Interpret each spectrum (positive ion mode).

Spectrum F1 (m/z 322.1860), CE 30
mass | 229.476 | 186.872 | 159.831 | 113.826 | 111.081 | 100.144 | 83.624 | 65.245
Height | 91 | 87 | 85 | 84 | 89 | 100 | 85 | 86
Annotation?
Tentative composition C14H28NO7+. This ion alone may not settle the call. Much of the strong signal is not assigned to this ion. It comes off at 139 s.

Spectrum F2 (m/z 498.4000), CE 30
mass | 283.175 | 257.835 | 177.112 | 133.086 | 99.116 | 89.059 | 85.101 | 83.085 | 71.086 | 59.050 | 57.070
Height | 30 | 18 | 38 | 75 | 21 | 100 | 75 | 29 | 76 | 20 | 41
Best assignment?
Tentatively CCCCCCCCCCCOCCOCCOCCOCCOCCOCCOCCO or a related isomer (C25H52O8, [M+NH4]+). (p = 0.52). It comes off at 138 s.
Possible structures for C25H52O8 [M+NH4]+ (probability): CCCCCCCCCCOCC(C)OCCOCCOCCOCCOCCOCCO 0.30 | CCCCCCCCCCCOCCOCCOCCOCCOCCOCCOCCO 0.12 | other 0.58
Fragment ions: 283.175 C12H27O7+ | 177.112 C8H17O4+ | 133.086 C6H13O3+ | 99.116 C7H15+ | 89.059 C4H9O2+ | 85.101 C6H13+ | 83.085 C6H11+ | 71.086 C5H11+ | 59.050 C3H7O+ | 57.070 C4H9+

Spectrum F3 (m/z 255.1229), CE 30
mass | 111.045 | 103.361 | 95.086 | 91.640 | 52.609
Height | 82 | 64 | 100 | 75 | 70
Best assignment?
Tentative composition C13H19O5+. A better scan would help confirm this. Much of the strong signal is not assigned to this ion. The spectrum may be mixed. It comes off at 138 s.

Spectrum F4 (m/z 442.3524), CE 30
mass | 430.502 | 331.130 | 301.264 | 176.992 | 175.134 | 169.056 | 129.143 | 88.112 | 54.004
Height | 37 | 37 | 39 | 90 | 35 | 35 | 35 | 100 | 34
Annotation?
Tentative composition C25H48NO5+. This ion alone may not settle the call. Much of the strong signal is not assigned to this ion. The spectrum may be mixed. It comes off at 139 s.

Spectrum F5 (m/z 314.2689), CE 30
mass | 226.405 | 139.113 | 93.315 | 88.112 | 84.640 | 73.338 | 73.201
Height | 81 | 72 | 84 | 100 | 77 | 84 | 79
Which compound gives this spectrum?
Tentative composition C18H36NO3+. A better scan would help confirm this. Much of the strong signal is not assigned to this ion. The spectrum may be mixed. It comes off at 139 s.

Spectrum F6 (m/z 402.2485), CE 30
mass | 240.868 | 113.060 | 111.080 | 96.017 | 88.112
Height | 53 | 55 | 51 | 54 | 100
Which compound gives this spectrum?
Tentative composition C20H36NO7+. This ion alone may not settle the call. (p = 0.72) The spectrum may be mixed. It comes off at 137 s.
Fragment ions: 113.060 C6H9O2+ | 111.080 C7H11O+ | 88.112 C5H14N+

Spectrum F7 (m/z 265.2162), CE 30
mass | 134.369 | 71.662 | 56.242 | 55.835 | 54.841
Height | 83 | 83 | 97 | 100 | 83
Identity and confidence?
Tentative composition C17H29O2+. This ion alone may not settle the call. Much of the strong signal is not assigned to this ion. The spectrum may be mixed. It comes off at 136 s.

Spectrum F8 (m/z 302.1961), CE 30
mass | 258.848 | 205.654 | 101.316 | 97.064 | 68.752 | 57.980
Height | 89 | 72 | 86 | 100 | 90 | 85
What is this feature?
Tentative composition C15H28NO5+. Much of the strong signal is not assigned to this ion. The spectrum may be mixed. It comes off at 137 s.

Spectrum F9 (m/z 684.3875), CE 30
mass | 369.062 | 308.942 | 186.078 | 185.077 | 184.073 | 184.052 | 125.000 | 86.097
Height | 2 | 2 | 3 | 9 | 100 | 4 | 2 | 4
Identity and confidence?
Tentative composition C33H60NNaO10P+. (p = 0.68). It comes off at 137 s.

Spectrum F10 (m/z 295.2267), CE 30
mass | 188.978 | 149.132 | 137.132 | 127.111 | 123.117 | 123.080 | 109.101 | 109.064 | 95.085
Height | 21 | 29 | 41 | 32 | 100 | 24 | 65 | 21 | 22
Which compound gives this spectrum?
C18H31O3+; most likely C18H30O3 as [M+H]+. No structure assigned. (p = 0.80) The spectrum may be mixed. It comes off at 139 s.
Fragment ions: 149.132 C11H17+ (loss of C7H14O3) | 137.132 C10H17+ (loss of C8H14O3) | 127.111 C8H15O+ (loss of C10H16O2) | 123.117 C9H15+ (loss of C9H16O3) | 123.080 C8H11O+ (loss of C10H20O2) | 109.101 C8H13+ (loss of C10H18O3) | 109.064 C7H9O+ (loss of C11H22O2) | 95.085 C7H11+

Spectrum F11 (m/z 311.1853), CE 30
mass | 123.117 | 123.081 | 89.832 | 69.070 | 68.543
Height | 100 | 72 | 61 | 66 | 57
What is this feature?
Tentative composition C17H27O5+. A better scan would help confirm this. (p = 0.83) The spectrum may be mixed. It comes off at 139 s.
Fragment ions: 123.117 C9H15+ (loss of C8H12O5) | 123.081 C8H11O+ (loss of C9H16O4) | 69.070 C5H9+

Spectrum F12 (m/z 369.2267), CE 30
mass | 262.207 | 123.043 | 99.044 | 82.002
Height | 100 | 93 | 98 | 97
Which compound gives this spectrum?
Tentative composition C20H33O6+. This ion alone may not settle the call. The spectrum may be mixed. It comes off at 136 s.

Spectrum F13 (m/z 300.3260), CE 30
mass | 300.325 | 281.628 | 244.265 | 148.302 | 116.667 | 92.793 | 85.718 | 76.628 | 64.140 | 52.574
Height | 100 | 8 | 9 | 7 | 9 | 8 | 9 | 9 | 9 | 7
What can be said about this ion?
Tentative composition C19H42NO+. A better scan would help confirm this. The spectrum may be mixed. It comes off at 139 s.

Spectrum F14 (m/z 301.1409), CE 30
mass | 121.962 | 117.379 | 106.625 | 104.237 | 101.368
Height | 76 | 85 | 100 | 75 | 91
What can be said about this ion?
Ion formula C16H22NaO4+; adduct and structure open. This ion alone may not settle the call. The spectrum may be mixed. It comes off at 138 s.

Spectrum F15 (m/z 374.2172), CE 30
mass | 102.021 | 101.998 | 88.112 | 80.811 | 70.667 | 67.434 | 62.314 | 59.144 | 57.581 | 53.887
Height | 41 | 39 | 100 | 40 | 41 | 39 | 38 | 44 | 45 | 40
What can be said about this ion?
Tentative composition C18H32NO7+. This ion alone may not settle the call. Much of the strong signal is not assigned to this ion. The spectrum may be mixed. It comes off at 137 s.

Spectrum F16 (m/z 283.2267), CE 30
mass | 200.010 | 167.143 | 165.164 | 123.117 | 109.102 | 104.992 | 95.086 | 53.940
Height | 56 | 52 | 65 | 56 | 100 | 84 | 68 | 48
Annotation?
Tentative composition C17H31O3+. (p = 0.68) The spectrum may be mixed. It comes off at 138 s.
Possible structures for C17H30O3 [M+H]+ (probability): CC=CCCC(C)=CCCC(C)OC(=O)OCC(C)C 0.14 | [(4E)-5,9-dimethyldeca-4,8-dienyl] 2-methylpropyl carbonate, CC(C)=CCCC(C)=CCCCOC(=O)OCC(C)C 0.05 | 2-[(3-cyclohexyl-1-ethenoxyhexan-3-yl)oxymethyl]oxirane, C=COCCC(CCC)(OCC1CO1)C1CCCCC1 0.04 | other 0.77
Fragment ions: 167.143 C11H19O+ (loss of C6H12O2) | 165.164 C12H21+ (loss of C5H10O3) | 123.117 C9H15+ (loss of C8H16O3) | 109.102 C8H13+ (loss of C9H18O3) | 95.086 C7H11+ (loss of C10H20O3)

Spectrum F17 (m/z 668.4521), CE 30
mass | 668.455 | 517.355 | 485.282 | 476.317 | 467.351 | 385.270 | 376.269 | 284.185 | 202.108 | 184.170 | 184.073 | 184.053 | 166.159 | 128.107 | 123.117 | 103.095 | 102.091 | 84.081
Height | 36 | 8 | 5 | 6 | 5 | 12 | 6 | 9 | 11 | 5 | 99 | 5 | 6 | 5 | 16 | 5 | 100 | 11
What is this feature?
Small ions: 166.159 C11H20N+, 123.117 C9H15+, 102.091 C5H12NO+, 84.081 C5H10N+. The spectrum may be mixed. It comes off at 139 s.

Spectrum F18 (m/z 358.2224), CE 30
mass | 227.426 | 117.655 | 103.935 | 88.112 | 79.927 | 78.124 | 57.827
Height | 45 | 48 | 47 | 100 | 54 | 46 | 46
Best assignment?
Tentative composition C18H32NO6+. This ion alone may not settle the call. Much of the strong signal is not assigned to this ion. The spectrum may be mixed. It comes off at 136 s.

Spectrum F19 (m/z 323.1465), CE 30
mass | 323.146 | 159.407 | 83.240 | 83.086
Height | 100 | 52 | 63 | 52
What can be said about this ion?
Ion formula C15H24NaO6+; adduct and structure open. This ion alone may not settle the call. The spectrum may be mixed. It comes off at 138 s.

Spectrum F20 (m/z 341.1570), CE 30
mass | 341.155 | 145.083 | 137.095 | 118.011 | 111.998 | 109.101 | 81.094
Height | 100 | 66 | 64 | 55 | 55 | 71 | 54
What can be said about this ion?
Ion formula C15H26NaO7+; adduct and structure open. This ion alone may not settle the call. The spectrum may be mixed. It comes off at 136 s.

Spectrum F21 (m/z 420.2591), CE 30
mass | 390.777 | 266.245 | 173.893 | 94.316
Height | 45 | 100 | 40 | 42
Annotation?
Tentative composition C20H38NO8+. A better scan would help confirm this. Much of the strong signal is not assigned to this ion. It comes off at 135 s.

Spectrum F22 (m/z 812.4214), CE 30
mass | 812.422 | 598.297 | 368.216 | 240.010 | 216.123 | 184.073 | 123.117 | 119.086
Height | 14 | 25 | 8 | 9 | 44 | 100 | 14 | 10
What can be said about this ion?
Small ions: 123.117 C9H15+, 119.086 C9H11+. It comes off at 139 s.

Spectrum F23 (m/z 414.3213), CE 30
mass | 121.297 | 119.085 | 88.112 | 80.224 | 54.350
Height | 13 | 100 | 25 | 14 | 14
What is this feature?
Tentative composition C23H44NO5+. (p = 0.77) The spectrum may be mixed. It comes off at 139 s.
Fragment ions: 119.085 C9H11+ | 88.112 C5H14N+

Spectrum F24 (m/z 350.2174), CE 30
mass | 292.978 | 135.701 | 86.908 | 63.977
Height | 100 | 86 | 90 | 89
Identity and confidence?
Ion formula C16H32NO7+; adduct and structure open. A better scan would help confirm this. Much of the strong signal is not assigned to this ion. It comes off at 135 s.

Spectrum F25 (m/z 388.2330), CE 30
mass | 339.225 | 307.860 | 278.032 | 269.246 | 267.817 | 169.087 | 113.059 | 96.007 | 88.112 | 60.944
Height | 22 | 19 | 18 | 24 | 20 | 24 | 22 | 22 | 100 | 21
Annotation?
Tentative composition C19H34NO7+. This ion alone may not settle the call. The spectrum may be mixed. It comes off at 139 s.

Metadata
Species: Caenorhabditis elegans
MS platform: Thermo Orbitrap ID-X Tribrid
Genotype: wild type
Method: positive mode lipidomics, C18
Material: whole worms (day 1 adults)
Medium: NGM plates with OP50, 51 mM NaCl
Time: day 1 adult
Sample: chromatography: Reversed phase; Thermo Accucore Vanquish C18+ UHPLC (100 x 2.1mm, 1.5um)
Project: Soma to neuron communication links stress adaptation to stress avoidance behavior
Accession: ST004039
